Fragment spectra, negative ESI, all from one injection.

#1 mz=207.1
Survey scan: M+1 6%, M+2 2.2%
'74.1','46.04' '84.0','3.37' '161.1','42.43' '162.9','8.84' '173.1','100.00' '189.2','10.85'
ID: Ion formula probably C10H11N2OS-. Possibly formed in the source. Retention 1743 s. Collision energy 35.

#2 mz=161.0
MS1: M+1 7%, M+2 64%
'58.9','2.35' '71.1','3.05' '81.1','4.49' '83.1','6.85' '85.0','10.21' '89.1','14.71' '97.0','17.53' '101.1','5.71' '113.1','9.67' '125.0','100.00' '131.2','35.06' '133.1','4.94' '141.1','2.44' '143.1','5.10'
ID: Ion formula probably C6H3Cl2O-. Possibly formed in the source. Retention 1744 s. Collision energy 35.

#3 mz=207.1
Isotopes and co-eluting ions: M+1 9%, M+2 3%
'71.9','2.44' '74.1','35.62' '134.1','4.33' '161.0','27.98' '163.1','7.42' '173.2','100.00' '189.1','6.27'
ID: Ion formula probably C10H11N2OS-. Possibly formed in the source. Retention 1745 s. Collision energy 35.

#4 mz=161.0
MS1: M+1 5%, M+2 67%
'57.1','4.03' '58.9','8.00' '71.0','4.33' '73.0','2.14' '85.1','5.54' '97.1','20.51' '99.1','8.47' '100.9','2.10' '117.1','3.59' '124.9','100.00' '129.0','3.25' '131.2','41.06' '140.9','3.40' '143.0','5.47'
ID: Ion formula probably C6H3Cl2O-. Possibly formed in the source. Retention 1746 s. Collision energy 35.

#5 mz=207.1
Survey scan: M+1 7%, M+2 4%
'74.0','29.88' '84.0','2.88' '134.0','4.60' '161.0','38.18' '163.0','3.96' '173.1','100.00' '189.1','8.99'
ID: Ion formula probably C10H11N2OS-. Possibly formed in the source. Retention 1746 s. Collision energy 35.

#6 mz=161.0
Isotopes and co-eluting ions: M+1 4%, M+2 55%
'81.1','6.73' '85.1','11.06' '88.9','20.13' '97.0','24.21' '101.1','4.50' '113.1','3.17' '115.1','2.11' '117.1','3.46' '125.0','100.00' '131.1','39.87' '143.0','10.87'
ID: Ion formula probably C6H3Cl2O-. Possibly formed in the source. Retention 1748 s. Collision energy 35.

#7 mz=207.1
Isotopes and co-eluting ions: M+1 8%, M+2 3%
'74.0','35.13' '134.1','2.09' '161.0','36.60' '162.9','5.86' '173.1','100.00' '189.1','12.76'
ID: Ion formula probably C10H11N2OS-. Possibly formed in the source. Retention 1748 s. Collision energy 35.

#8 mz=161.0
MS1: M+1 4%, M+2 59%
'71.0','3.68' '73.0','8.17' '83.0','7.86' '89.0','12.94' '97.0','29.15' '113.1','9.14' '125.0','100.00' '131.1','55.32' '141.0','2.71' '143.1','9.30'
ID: Ion formula probably C6H3Cl2O-. Possibly formed in the source. Retention 1750 s. Collision energy 35.

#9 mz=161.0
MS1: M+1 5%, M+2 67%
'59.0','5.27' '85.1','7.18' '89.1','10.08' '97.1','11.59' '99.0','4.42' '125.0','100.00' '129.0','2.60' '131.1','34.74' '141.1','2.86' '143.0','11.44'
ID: Ion formula probably C6H3Cl2O-. Possibly formed in the source. Retention 1751 s. Collision energy 35.

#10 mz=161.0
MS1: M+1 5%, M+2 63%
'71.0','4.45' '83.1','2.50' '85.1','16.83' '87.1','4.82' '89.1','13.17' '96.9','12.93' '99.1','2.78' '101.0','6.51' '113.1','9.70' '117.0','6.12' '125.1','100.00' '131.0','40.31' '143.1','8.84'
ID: Ion formula probably C6H3Cl2O-. Possibly formed in the source. Retention 1753 s. Collision energy 35.

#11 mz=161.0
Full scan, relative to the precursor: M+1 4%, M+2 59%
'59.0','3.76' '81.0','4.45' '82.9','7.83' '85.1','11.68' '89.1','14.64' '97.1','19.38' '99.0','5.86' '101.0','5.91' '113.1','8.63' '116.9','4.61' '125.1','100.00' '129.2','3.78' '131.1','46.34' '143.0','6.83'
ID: Ion formula probably C6H3Cl2O-. Possibly formed in the source. Retention 1757 s. Collision energy 35.

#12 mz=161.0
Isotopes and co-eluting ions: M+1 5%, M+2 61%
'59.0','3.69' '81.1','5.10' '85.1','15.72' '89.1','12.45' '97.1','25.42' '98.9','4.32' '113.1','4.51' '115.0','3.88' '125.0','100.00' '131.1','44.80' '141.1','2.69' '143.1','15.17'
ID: Ion formula probably C6H3Cl2O-. Possibly formed in the source. Retention 1758 s. Collision energy 35.

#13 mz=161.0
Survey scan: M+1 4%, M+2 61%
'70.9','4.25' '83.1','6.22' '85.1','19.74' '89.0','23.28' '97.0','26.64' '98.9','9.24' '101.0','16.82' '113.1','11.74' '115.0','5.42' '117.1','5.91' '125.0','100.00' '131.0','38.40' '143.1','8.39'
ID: Ion formula probably C6H3Cl2O-. Possibly formed in the source. Retention 1760 s. Collision energy 35.

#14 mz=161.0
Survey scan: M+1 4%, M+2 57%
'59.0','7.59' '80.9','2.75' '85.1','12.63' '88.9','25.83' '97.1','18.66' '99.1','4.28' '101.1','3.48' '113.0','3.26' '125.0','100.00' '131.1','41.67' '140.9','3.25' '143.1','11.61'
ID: Ion formula probably C6H3Cl2O-. Possibly formed in the source. Retention 1762 s. Collision energy 35.

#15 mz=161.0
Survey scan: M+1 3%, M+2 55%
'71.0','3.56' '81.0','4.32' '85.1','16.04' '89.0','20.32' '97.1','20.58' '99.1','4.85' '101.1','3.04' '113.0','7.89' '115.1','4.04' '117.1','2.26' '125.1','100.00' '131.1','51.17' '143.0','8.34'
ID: Ion formula probably C6H3Cl2O-. Possibly formed in the source. Retention 1764 s. Collision energy 35.

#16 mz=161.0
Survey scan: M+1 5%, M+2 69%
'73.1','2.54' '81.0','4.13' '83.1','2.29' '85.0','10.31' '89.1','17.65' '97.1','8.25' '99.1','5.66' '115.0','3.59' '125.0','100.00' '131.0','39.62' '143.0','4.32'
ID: Ion formula C6H3Cl2O-; adduct and structure open. Possibly formed in the source. Retention 1766 s. Collision energy 35.

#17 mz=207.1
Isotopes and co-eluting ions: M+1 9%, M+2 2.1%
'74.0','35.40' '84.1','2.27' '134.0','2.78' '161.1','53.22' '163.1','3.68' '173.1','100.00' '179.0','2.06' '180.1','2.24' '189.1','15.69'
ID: Ion formula probably C10H11N2OS-. Possibly formed in the source. Retention 1766 s. Collision energy 35.

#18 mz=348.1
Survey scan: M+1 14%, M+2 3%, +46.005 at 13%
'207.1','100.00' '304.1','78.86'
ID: Ion formula probably C16H18N3O4S-. This scan alone may not settle the call. Retention 1766 s. Collision energy 35.

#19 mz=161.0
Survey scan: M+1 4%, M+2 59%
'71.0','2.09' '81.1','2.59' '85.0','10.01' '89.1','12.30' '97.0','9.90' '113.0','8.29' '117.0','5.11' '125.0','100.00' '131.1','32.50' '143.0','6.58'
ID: Ion formula C6H3Cl2O-; adduct and structure open. Possibly formed in the source. Retention 1767 s. Collision energy 35.

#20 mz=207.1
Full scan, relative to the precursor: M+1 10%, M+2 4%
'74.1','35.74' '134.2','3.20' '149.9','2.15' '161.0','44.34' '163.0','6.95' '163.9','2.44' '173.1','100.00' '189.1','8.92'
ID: Ion formula probably C10H11N2OS-. Possibly formed in the source. Retention 1768 s. Collision energy 35.

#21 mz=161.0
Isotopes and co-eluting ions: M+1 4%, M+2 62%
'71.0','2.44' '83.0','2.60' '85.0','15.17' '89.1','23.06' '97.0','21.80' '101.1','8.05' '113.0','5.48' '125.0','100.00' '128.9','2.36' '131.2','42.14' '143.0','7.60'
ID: Ion formula probably C6H3Cl2O-. Possibly formed in the source. Retention 1769 s. Collision energy 35.

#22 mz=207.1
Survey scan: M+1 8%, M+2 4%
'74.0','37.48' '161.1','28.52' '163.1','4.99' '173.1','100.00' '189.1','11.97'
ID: Ion formula probably C10H11N2OS-. Possibly formed in the source. Retention 1769 s. Collision energy 35.

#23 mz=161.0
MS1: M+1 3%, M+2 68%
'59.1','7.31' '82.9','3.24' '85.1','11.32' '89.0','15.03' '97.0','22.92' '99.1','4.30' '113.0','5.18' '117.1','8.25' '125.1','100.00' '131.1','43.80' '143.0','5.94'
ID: Ion formula probably C6H3Cl2O-. Possibly formed in the source. Retention 1771 s. Collision energy 35.

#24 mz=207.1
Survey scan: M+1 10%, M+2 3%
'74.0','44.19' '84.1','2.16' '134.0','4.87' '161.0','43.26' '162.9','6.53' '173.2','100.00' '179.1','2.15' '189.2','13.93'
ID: Ion formula probably C10H11N2OS-. Possibly formed in the source. Retention 1771 s. Collision energy 35.

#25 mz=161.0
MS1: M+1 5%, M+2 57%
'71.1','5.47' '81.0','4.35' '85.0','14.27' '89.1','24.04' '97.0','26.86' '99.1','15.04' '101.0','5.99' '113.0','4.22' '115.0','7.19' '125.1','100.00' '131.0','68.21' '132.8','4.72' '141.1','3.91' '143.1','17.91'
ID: Ion formula probably C6H3Cl2O-. Possibly formed in the source. Retention 1773 s. Collision energy 35.

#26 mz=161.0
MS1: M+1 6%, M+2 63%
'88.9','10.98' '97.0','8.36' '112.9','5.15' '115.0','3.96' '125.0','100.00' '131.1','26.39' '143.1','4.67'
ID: Ion formula probably C6H3Cl2O-. Possibly formed in the source. Retention 1774 s. Collision energy 35.

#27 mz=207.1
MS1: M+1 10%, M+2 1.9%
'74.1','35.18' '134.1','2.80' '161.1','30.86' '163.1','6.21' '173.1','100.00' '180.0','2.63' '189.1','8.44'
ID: Ion formula probably C10H11N2OS-. Possibly formed in the source. Retention 1775 s. Collision energy 35.

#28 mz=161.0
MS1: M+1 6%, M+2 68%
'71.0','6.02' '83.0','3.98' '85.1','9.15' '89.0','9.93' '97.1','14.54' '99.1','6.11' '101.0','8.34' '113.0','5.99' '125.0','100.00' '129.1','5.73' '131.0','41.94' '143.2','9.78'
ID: Ion formula probably C6H3Cl2O-. Possibly formed in the source. Retention 1776 s. Collision energy 35.

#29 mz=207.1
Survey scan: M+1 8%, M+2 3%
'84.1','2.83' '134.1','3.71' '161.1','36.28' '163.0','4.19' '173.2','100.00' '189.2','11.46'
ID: Ion formula probably C10H11N2OS-. Possibly formed in the source. Retention 1776 s. Collision energy 35.

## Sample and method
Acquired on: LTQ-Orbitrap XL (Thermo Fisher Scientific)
Run details: blank injection
Data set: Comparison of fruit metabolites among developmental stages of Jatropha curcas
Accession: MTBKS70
